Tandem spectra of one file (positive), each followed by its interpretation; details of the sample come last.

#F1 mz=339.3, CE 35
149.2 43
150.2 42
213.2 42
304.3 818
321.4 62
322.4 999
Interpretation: Tentative composition C22H44NO+. The selected precursor is its M+1 isotope peak. RT = 41.9 min

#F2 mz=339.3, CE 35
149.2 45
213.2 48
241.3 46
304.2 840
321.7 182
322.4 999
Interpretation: Tentative composition C22H44NO+. The selected precursor is its M+1 isotope peak. RT = 41.9 min

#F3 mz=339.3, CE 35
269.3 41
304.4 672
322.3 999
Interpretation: Tentative composition C22H44NO+. The selected precursor is its M+1 isotope peak. RT = 42.0 min

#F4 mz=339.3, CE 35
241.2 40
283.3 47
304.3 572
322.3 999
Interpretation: Tentative composition C22H44NO+. The selected precursor is its M+1 isotope peak. RT = 42.0 min

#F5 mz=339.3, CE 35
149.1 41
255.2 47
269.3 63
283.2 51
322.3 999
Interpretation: A weak lead: FA 22:1 amide, C22H43NO, [M+H]+. The selected precursor is its M+1 isotope peak. Confidence 0.53. RT = 42.0 min

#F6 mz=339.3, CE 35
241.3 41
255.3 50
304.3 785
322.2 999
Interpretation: Tentative composition C22H44NO+. The selected precursor is its M+1 isotope peak. RT = 42.1 min

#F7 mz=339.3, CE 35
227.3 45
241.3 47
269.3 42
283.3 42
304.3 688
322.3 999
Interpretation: Tentative composition C22H44NO+. The selected precursor is its M+1 isotope peak. RT = 42.1 min

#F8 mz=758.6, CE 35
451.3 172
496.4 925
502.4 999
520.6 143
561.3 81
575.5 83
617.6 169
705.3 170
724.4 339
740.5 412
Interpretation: A weak lead: PC 34:2, C42H80NO8P, [M+H]+. Confidence 0.52. RT = 42.1 min

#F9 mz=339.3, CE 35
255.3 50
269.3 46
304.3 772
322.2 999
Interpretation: Tentative composition C22H44NO+. The selected precursor is its M+1 isotope peak. RT = 42.1 min

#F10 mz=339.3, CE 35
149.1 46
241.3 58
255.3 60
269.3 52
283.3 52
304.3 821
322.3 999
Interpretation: Tentative composition C22H44NO+. The selected precursor is its M+1 isotope peak. Confidence 0.77. RT = 42.1 min

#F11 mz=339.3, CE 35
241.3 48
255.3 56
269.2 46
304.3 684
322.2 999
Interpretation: Tentative composition C22H44NO+. The selected precursor is its M+1 isotope peak. RT = 42.2 min

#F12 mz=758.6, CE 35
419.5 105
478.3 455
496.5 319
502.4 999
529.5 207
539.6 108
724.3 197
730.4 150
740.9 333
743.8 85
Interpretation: Tentative composition C42H81NO8P+. Confidence 0.67. RT = 42.2 min

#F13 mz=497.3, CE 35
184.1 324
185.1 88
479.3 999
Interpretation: Tentative composition C24H51NO7P+. The selected precursor is its M+1 isotope peak. RT = 42.9 min

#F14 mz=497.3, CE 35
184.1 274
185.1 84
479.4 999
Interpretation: Tentative composition C24H51NO7P+. The selected precursor is its M+1 isotope peak. RT = 43.0 min

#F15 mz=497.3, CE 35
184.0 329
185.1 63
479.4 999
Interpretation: Tentative composition C24H51NO7P+. The selected precursor is its M+1 isotope peak. RT = 43.0 min

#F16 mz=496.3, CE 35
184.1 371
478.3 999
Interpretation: Tentative composition C24H51NO7P+. This scan alone may not settle the call. RT = 43.0 min

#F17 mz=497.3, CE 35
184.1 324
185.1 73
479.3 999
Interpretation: Tentative composition C24H51NO7P+. The selected precursor is its M+1 isotope peak. RT = 43.0 min

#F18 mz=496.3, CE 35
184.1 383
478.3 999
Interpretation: Tentative composition C24H51NO7P+. This scan alone may not settle the call. RT = 43.1 min

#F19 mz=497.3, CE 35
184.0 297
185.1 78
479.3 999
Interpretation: Tentative composition C24H51NO7P+. The selected precursor is its M+1 isotope peak. RT = 43.1 min

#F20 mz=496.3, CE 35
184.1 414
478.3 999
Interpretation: Tentative composition C24H51NO7P+. Likely class: Glycerophospholipids. This scan alone may not settle the call. Confidence 0.85. RT = 43.1 min

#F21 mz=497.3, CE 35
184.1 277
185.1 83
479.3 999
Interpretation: Tentative composition C24H51NO7P+. Likely class: Glycerophospholipids. The selected precursor is its M+1 isotope peak. Confidence 0.81. RT = 43.1 min

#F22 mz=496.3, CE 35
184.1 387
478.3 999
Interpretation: Tentative composition C24H51NO7P+. This scan alone may not settle the call. Confidence 0.85. RT = 43.1 min

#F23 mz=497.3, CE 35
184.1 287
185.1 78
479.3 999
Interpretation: Tentative composition C24H51NO7P+. The selected precursor is its M+1 isotope peak. RT = 43.1 min

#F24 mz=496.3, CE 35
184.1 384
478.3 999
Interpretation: Composition C24H51NO7P+; not identified further. This scan alone may not settle the call. RT = 43.1 min

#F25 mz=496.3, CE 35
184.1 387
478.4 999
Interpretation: Tentative composition C24H51NO7P+. This scan alone may not settle the call. RT = 43.2 min

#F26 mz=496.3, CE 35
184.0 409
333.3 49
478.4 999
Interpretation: Composition C24H51NO7P+; not identified further. This scan alone may not settle the call. RT = 43.2 min

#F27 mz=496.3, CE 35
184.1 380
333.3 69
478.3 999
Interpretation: Composition C24H51NO7P+; not identified further. This scan alone may not settle the call. Confidence 0.96. RT = 43.2 min

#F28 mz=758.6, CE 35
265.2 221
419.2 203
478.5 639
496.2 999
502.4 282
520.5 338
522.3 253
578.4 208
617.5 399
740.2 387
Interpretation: Tentative composition C42H81NO8P+. RT = 43.4 min

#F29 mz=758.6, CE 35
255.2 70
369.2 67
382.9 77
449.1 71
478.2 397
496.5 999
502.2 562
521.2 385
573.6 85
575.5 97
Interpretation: A weak lead: PC 34:2, C42H80NO8P, [M+H]+. RT = 44.6 min

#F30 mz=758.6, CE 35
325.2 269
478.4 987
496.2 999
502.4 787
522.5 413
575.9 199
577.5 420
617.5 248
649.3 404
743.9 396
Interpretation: Tentative composition C42H81NO8P+. This scan alone may not settle the call. RT = 45.0 min

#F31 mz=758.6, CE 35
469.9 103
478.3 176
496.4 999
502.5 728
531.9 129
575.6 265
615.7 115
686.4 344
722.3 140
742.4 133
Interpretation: Tentative composition C42H81NO8P+. This scan alone may not settle the call. RT = 45.0 min

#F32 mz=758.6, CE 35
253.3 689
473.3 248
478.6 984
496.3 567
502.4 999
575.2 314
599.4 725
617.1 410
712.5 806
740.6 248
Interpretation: Tentative composition C42H81NO8P+. This scan alone may not settle the call. RT = 45.0 min

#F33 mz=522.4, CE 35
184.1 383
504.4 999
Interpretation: Composition C26H53NO7P+; not identified further. This scan alone may not settle the call. RT = 45.0 min

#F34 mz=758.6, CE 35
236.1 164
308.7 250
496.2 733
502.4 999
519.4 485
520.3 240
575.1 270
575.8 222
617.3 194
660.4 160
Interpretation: Tentative composition C42H81NO8P+. This scan alone may not settle the call. RT = 45.1 min

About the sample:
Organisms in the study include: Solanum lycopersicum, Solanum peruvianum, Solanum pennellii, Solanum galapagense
Mass spectrometer: LTQ-FT (Thermo Fisher Scientific)
Sample: cultivar: LA1589; organism: Solanum pimpinellifolium; tissue: fruit
Project: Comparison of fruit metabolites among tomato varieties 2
